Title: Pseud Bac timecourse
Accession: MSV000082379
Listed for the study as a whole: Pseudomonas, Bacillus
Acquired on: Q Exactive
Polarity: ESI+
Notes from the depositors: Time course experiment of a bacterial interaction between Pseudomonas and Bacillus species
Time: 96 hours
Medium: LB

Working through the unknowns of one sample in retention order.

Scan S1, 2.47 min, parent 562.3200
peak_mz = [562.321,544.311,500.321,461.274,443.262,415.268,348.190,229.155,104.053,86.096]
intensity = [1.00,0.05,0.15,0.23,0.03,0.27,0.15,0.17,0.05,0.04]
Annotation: Tentatively CCC(C)C(N)C(=O)N1CCCC1C(=O)N1CCCC1C(=O)NC(CC(C)C)C(=O)NC(C(=O)O)C(C)O or a related isomer (C26H45N5O7, [M+Na]+).
Candidates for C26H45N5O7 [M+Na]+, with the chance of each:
  CCC(C)C(N)C(=O)N1CCCC1C(=O)N1CCCC1C(=O)NC(CC(C)C)C(=O)NC(C(=O)O)C(C)O (26%)
  CCC(C)C(N)C(=O)N1CCCC1C(=O)N1CCCC1C(=O)NC(C(=O)NC(C(=O)O)C(C)O)C(C)CC (in silico) (5%)
  CC(C)CC(N)C(=O)N1CCCC1C(=O)N1CCCC1C(=O)NC(CC(C)C)C(=O)NC(C(=O)O)C(C)O (in silico) (3%)
  CCC(C)C(NC(=O)C1CCCN1C(=O)C1CCCN1C(=O)C(N)CC(C)C)C(=O)NC(C(=O)O)C(C)O (in silico) (3%)
  none of these (63%)
Fragment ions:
  86.096: C5H12N+
  229.155: C11H21N2O3+
  348.190: C16H27N3NaO4+
  443.262: C22H36N4NaO4+ loss of C4H9NO3
  461.274: C22H38N4NaO5+ loss of C4H7NO2
  500.321: C25H43N5NaO4+ loss of CH2O3
  544.311: C26H43N5NaO6+ loss of H2O
  562.321: C26H45N5NaO7+ (precursor)

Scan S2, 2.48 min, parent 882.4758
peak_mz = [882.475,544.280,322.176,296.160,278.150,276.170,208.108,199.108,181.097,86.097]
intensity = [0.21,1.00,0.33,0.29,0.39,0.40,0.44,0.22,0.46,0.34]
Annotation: Low-mass fragments fit 86.097 C5H12N+.

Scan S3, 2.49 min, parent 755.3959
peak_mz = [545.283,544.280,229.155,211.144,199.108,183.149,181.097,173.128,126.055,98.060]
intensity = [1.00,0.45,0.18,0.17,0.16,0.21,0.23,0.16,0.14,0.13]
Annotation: C33H55N8O12+; most likely C33H54N8O12 as [M+H]+. No structure assigned. This scan alone may not settle the call.
Fragment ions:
  98.060: C5H8NO+
  126.055: C6H8NO2+
  173.128: C8H17N2O2+
  181.097: C9H13N2O2+
  183.149: C10H19N2O+
  199.108: C9H15N2O3+
  211.144: C11H19N2O2+
  229.155: C11H21N2O3+

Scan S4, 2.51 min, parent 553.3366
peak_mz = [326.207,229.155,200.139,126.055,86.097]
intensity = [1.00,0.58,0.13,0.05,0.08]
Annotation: Tentatively CCC(C)C(NC(=O)C(N)CC(N)=O)C(=O)N1CCCC1C(=O)N1CCCC1C(=O)NC(CC(C)C)C(=O)O or a related isomer (C26H44N6O7, [M+H]+).
Candidates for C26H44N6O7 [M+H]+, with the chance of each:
  CCC(C)C(NC(=O)C(N)CC(N)=O)C(=O)N1CCCC1C(=O)N1CCCC1C(=O)NC(CC(C)C)C(=O)O (30%)
  CCC(C)C(NC(=O)C1CCCN1C(=O)C1CCCN1C(=O)C(NC(=O)C(N)CC(N)=O)C(C)CC)C(=O)O (in silico) (10%)
  none of these (60%)
Fragment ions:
  86.097: C5H12N+
  126.055: C6H8NO2+
  200.139: C9H18N3O2+
  229.155: C11H21N2O3+
  326.207: C16H28N3O4+

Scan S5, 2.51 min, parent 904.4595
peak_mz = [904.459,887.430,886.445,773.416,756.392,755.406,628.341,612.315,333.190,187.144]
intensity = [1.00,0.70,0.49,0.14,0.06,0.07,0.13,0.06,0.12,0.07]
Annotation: Best ion formula, uncertain: C42H66N9O11S+. This scan alone may not settle the call.

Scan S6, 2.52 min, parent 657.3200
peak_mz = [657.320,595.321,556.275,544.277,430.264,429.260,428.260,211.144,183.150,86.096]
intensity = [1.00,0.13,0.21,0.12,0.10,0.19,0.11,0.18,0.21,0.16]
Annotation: Best ion formula, uncertain: C30H46N6NaO9+. This scan alone may not settle the call.
Candidates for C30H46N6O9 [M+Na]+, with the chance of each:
  CC(C)CC(NC(=O)C1CCCN1C(=O)C1CCC(=O)N1)C(=O)N1CCCC1C(=O)N1CCCC1C(=O)NC(C(=O)O)C(C)O (in silico) (8%)
  CCC(C)C(NC(=O)C1CCCN1C(=O)C1CCC(=O)N1)C(=O)N1CCCC1C(=O)N1CCCC1C(=O)NC(C(=O)O)C(C)O (in silico) (5%)
  none of these (87%)
Fragment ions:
  86.096: C5H12N+
  183.150: C10H19N2O+
  211.144: C11H19N2O2+
  430.264: C17H37N5NaO6+
  556.275: C26H39N5NaO7+ loss of C4H7NO2
  595.321: C29H44N6NaO6+ loss of CH2O3
  657.320: C30H46N6NaO9+ (precursor)

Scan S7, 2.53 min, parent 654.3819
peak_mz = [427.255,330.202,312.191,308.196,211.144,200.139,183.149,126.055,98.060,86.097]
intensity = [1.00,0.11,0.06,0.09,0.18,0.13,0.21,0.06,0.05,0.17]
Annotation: Tentatively CCC(C)C(NC(=O)C(N)CC(N)=O)C(=O)N1CCCC1C(=O)N1CCCC1C(=O)NC(CC(C)C)C(=O)NC(C(=O)O)C(C)O or a related isomer (C30H51N7O9, [M+H]+). Class: Polypeptides.
Candidates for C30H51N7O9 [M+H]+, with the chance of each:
  CCC(C)C(NC(=O)C(N)CC(N)=O)C(=O)N1CCCC1C(=O)N1CCCC1C(=O)NC(CC(C)C)C(=O)NC(C(=O)O)C(C)O (37%)
  CC(C)CC(NC(=O)C1CCCN1C(=O)C1CCCN1C(=O)C(CC(C)C)NC(=O)C(N)CC(N)=O)C(=O)NC(C(=O)O)C(C)O (6%)
  none of these (57%)
Fragment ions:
  86.097: C5H12N+
  98.060: C5H8NO+
  126.055: C6H8NO2+
  183.149: C10H19N2O+
  200.139: C9H18N3O2+
  211.144: C11H19N2O2+
  308.196: C16H26N3O3+
  312.191: C15H26N3O4+
  427.255: C20H35N4O6+

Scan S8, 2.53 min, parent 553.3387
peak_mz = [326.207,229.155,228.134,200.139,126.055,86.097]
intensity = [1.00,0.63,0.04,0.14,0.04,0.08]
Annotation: Candidate ion formulas, none certain: C31H45N4O5+ 0.22. Low-mass fragments fit 86.097 C5H12N+.

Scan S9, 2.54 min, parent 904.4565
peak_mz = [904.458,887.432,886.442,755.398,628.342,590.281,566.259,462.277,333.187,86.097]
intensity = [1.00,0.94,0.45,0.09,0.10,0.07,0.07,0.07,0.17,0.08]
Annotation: Best ion formula, uncertain: C42H66N9O11S+. This scan alone may not settle the call.
Fragment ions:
  86.097: C5H12N+
  755.398: C38H55N6O10+ loss of C4H11N3OS
  887.432: C42H63N8O11S+ loss of NH3
  904.458: C42H66N9O11S+ (precursor)

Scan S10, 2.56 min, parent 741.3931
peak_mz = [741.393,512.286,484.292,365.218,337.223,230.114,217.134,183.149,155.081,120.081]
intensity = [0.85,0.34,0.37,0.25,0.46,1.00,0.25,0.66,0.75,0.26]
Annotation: C36H53N8O9+; most likely C36H52N8O9 as [M+H]+. No structure assigned.
Candidates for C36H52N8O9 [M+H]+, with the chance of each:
  CCC(C)C(NC(=O)C1CCCN1C(=O)CNC(=O)C1CCCN1C(=O)C(N)Cc1ccccc1)C(=O)N1CCCC1C(=O)NC(CC(N)=O)C(=O)O (47%)
  none of these (53%)
Fragment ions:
  120.081: C8H10N+
  155.081: C7H11N2O2+
  183.149: C10H19N2O+
  217.134: C13H17N2O+
  230.114: C9H16N3O4+
  741.393: C36H53N8O9+ (precursor)

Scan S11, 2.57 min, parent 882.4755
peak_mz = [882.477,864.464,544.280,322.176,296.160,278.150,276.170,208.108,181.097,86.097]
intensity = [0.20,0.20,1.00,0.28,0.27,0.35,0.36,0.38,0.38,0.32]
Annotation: Mass differences fit H2O to 864.464. Low-mass fragments fit 86.097 C5H12N+.

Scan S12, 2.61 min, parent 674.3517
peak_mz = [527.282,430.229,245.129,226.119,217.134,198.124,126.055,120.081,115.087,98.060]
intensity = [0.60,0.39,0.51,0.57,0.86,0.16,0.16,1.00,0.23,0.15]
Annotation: [M+H]+ of C32H47N7O9; probably CC(C)C(NC(=O)C(CO)NC(=O)C(CCC(N)=O)NC(=O)C1CCCN1C(=O)C1CCCN1C(=O)C(N)Cc1ccccc1)C(=O)O or a near isomer.
Candidates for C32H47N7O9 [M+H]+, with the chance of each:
  CC(C)C(NC(=O)C(CO)NC(=O)C(CCC(N)=O)NC(=O)C1CCCN1C(=O)C1CCCN1C(=O)C(N)Cc1ccccc1)C(=O)O (74%)
  none of these (26%)
Fragment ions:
  98.060: C5H8NO+
  115.087: C5H11N2O+
  120.081: C8H10N+
  126.055: C6H8NO2+
  198.124: C9H16N3O2+
  217.134: C13H17N2O+
  226.119: C10H16N3O3+
  245.129: C14H17N2O2+
  430.229: C18H32N5O7+
  527.282: C23H39N6O8+ loss of C9H9NO

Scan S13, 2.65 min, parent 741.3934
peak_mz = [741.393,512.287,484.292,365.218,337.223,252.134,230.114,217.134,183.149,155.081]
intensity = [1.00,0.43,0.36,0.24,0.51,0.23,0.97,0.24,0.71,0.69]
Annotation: C36H53N8O9+; most likely C36H52N8O9 as [M+H]+. No structure assigned.
Candidates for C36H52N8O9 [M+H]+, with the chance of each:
  CCC(C)C(NC(=O)C1CCCN1C(=O)CNC(=O)C1CCCN1C(=O)C(N)Cc1ccccc1)C(=O)N1CCCC1C(=O)NC(CC(N)=O)C(=O)O (47%)
  none of these (53%)
Fragment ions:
  155.081: C7H11N2O2+
  183.149: C10H19N2O+
  217.134: C13H17N2O+
  230.114: C9H16N3O4+
  252.134: C12H18N3O3+
  741.393: C36H53N8O9+ (precursor)

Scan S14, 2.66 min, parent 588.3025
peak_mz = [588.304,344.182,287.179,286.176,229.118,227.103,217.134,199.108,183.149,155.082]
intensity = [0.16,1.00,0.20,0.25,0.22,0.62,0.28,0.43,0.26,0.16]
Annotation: C29H42N5O8+; most likely C29H41N5O8 as [M+H]+. No structure assigned.
Candidates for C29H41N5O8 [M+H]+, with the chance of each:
  CC(C)C(NC(=O)C(CCC(=O)O)NC(=O)C1CCCN1C(=O)C(Cc1ccccc1)NC(=O)C1CCCN1)C(=O)O (in silico) (22%)
  none of these (78%)
Fragment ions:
  155.082: C7H11N2O2+
  183.149: C10H19N2O+
  199.108: C9H15N2O3+
  217.134: C13H17N2O+
  227.103: C10H15N2O4+
  229.118: C10H17N2O4+
  286.176: C13H24N3O4+
  287.179: C22H23+
  344.182: C15H26N3O6+
  588.304: C29H42N5O8+ (precursor)

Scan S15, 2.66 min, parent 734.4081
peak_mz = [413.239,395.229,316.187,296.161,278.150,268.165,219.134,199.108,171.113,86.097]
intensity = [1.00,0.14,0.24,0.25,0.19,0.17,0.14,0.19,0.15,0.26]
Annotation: Best ion formula, uncertain: C35H56N7O10+.
Fragment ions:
  86.097: C5H12N+
  171.113: C8H15N2O2+
  199.108: C9H15N2O3+
  219.134: C9H19N2O4+
  268.165: C13H22N3O3+
  278.150: C14H20N3O3+
  296.161: C14H22N3O4+
  316.187: C14H26N3O5+
